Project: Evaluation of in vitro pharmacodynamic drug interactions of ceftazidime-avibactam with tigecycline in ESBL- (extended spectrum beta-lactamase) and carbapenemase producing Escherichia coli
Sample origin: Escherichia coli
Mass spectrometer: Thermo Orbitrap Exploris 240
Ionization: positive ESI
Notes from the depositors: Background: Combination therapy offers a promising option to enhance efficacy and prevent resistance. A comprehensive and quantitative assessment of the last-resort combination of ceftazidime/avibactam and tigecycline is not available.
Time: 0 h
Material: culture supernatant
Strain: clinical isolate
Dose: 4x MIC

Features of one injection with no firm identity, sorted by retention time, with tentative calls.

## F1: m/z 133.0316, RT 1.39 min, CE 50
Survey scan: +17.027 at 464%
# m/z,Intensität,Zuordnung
133.0316,41,precursor
87.0997,49,
87.0262,100,C4H7S+ (loss of CH2O2)
86.0967,8,
85.0284,9,C4H5O2+ (loss of CH4S)
75.9689,8,
69.0336,7,C4H5O+ (loss of CH4OS)
61.0106,97,C2H5S+ (loss of C3H4O2)
58.9950,15,C2H3S+ (loss of C3H6O2)
57.0335,19,C3H5O+ (loss of C2H4OS)
53.0385,9,C4H5+ (loss of CH4O2S)
45.0335,14,C2H5O+ (loss of C3H4OS)
44.9793,36,CHS+ (loss of C4H8O2)
44.0494,9,
-> Ion C5H9O2S+, likely [M+H]+ of C5H8O2S; structure open. Confidence 0.72.
Possible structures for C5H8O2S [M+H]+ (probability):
0.19 3-methylsulfanyloxolan-2-one, CSC1CCOC1=O
0.81 not listed

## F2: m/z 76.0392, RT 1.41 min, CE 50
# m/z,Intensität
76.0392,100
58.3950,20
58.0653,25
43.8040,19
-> Ion formula probably C2H6NO2+. This scan alone may not settle the call.

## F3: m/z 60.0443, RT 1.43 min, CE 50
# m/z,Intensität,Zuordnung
60.0443,100,precursor
52.3487,1,
43.0178,36,C2H3O+ (loss of NH3)
42.0338,9,C2H4N+ (loss of H2O)
-> [M+H]+ of C2H5NO, probably Acetamide, CC(N)=O. Likely class: Carboximidic acids and derivatives. Confidence 0.81.
Possible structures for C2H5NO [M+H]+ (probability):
0.81 Acetamide, CC(N)=O
0.19 not listed

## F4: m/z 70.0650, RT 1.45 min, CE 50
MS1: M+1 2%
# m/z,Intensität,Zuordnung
70.0650,100,precursor
68.0494,1,
43.0542,1,C3H7+ (loss of HCN)
41.0384,1,C3H5+ (loss of CH3N)
-> Composition C4H8N+; not identified further. Confidence 0.99.

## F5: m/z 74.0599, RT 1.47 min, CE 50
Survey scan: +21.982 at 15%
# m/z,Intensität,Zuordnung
74.0600,100,precursor
57.0698,4,
57.0334,44,C3H5O+ (loss of NH3)
56.0494,83,C3H6N+ (loss of H2O)
46.0651,8,C2H8N+ (loss of CO)
41.2412,4,
-> Ion C3H8NO+, likely [M+H]+ of C3H7NO; structure open. Confidence 0.89.
Possible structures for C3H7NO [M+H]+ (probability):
0.39 Aminoacetone, CC(=O)CN
0.09 Propanamide, CCC(N)=O
0.03 2-aminoprop-2-en-1-ol, C=C(N)CO
0.49 not listed

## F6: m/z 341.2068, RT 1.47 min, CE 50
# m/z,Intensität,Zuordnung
248.1515,4,
210.1323,9,
209.1295,5,
196.1329,12,C11H18NO2+
182.1371,100,
182.1173,22,C10H16NO2+
182.0991,4,
181.1336,71,C10H17N2O+
164.1261,6,
164.1082,6,
154.1416,21,
154.1233,6,C9H16NO+
153.1380,25,C9H17N2+
139.0865,7,C7H11N2O+
128.0706,6,C6H10NO2+
124.1116,10,C8H14N+
114.0547,21,C5H8NO2+
111.0637,5,
111.0444,7,C6H7O2+
110.0601,6,C6H8NO+
98.0598,5,C5H8NO+
97.0287,13,C5H5O2+
86.0964,19,C5H12N+
83.0686,19,
82.0650,61,C5H8N+
72.0808,9,C4H10N+
70.0652,14,C4H8N+
69.0700,14,C5H9+
69.0333,5,C4H5O+
59.0486,4,C3H7O+
55.0541,5,C4H7+
54.0337,8,C3H4N+
-> Ion formula probably C17H29N2O5+. Another ion of the same compound would help confirm this. Confidence 0.83. The spectrum may be mixed.

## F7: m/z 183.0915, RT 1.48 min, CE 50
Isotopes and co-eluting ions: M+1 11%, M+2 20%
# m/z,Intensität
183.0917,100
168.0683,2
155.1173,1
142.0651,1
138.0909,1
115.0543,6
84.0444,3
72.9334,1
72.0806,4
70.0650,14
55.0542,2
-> Composition C12H11N2+; not identified further.

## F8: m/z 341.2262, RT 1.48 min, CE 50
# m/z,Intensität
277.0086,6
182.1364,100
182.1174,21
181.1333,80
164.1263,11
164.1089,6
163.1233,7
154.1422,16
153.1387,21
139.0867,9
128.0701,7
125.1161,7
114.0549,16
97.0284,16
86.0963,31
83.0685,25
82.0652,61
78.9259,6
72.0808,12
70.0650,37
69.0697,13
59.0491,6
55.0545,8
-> Ion C17H30N3O4+, likely [M+H]+ of C17H29N3O4; structure open. What was isolated is the M+1 isotope of that ion. Confidence 0.72.

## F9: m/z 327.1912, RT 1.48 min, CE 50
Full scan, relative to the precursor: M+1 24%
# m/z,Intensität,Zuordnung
200.1073,7,C13H14NO+
186.0920,15,
182.1175,54,C10H16NO2+
168.1396,7,
168.1016,85,C9H14NO2+
168.0827,13,
150.0901,9,
114.0549,100,C5H8NO2+
100.0397,7,C4H6NO2+
98.0602,12,C5H8NO+
97.0284,43,C5H5O2+
96.0443,8,C5H6NO+
89.0598,24,C4H9O2+
86.0966,26,C5H12N+
72.0807,51,C4H10N+
71.0685,13,
70.0651,75,C4H8N+
69.0700,28,C5H9+
69.0333,13,C4H5O+
55.0543,16,C4H7+
-> Ion formula probably C16H27N2O5+. Confidence 0.65.

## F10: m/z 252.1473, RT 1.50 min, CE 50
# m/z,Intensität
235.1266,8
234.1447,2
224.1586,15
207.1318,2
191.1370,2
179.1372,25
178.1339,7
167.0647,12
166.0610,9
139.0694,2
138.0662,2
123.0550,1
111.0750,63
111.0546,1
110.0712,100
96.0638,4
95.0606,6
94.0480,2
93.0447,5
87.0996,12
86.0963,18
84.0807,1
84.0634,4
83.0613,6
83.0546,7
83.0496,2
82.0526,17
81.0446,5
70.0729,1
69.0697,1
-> By mass alone: 110.0712 C5H8N3+, 95.0606 C5H7N2+, 86.0963 C5H12N+. Possible markers: 110.0712 (histidine immonium), 86.0963 (leucine or isoleucine immonium). The spectrum may be mixed.

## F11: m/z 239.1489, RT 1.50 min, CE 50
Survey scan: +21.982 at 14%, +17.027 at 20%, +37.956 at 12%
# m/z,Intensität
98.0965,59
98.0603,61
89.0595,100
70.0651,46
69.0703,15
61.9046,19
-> By mass alone: 98.0965 C6H12N+, 98.0603 C5H8NO+, 89.0595 C4H9O2+, 70.0651 C4H8N+. Possible markers: 89.0595 (polyethylene glycol unit), 70.0651 (proline immonium).

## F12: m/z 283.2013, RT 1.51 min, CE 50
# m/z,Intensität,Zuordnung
261.9766,13,
186.1484,86,C10H20NO2+ (loss of C5H7NO)
140.1436,48,C9H18N+
133.0858,13,
89.0593,61,
86.0964,19,C5H12N+
72.0808,16,C4H10N+
70.0651,100,C4H8N+
-> Ion C15H27N2O3+, likely [M+H]+ of C15H26N2O3; structure open. Likely class: Carboxylic acids and derivatives. Confidence 0.75. The spectrum may be mixed.

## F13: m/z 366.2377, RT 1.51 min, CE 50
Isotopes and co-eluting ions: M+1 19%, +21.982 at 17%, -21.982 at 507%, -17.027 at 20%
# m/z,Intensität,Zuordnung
366.2365,22,precursor
269.1378,15,C12H19N3O4+•
268.1333,5,
267.1673,7,
253.1530,8,
221.1643,57,C13H21N2O+
207.1491,53,C12H19N2O+
153.1023,33,C8H13N2O+
150.0911,6,C9H12NO+
139.0872,7,C7H11N2O+
139.0496,5,C6H7N2O2+
136.0755,100,C8H10NO+
120.0807,5,C8H10N+
115.0483,5,
110.0964,5,C7H12N+
108.0446,10,C6H6NO+
86.0966,6,C5H12N+
84.0804,6,C5H10N+
71.0686,5,
70.0650,31,C4H8N+
69.0700,5,C5H9+
65.0189,4,
-> Ion formula probably C19H32N3O4+. Another ion of the same compound would help confirm this. Confidence 0.78.

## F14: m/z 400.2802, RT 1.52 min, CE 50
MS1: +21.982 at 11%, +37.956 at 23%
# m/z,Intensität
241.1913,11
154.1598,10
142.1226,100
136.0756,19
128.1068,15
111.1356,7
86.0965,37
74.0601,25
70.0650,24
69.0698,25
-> Candidate ion formulas, none certain: C20H38N3O5+, score 0.81. Top candidate: [M+H]+ of C20H37N3O5. Assuming C20H38N3O5+: assigned ions: 241.1913 C13H25N2O2+, 154.1598 C10H20N+, 142.1226 C8H16NO+, 136.0756 C8H10NO+, 128.1068 C7H14NO+, 86.0965 C5H12N+, 74.0601 C3H8NO+, 70.0650 C4H8N+, 69.0698 C5H9+.

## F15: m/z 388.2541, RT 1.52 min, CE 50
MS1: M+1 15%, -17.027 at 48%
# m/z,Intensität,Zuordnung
243.1467,13,
195.1499,28,
174.0381,24,
172.1151,35,
158.0604,33,C10H8NO+
148.8079,14,
130.0652,100,
100.8768,15,
89.0596,25,C4H9O2+
82.0650,20,
70.0648,13,
50.9731,15,
-> Ion formula probably C16H38NO9+. Confidence 0.65.
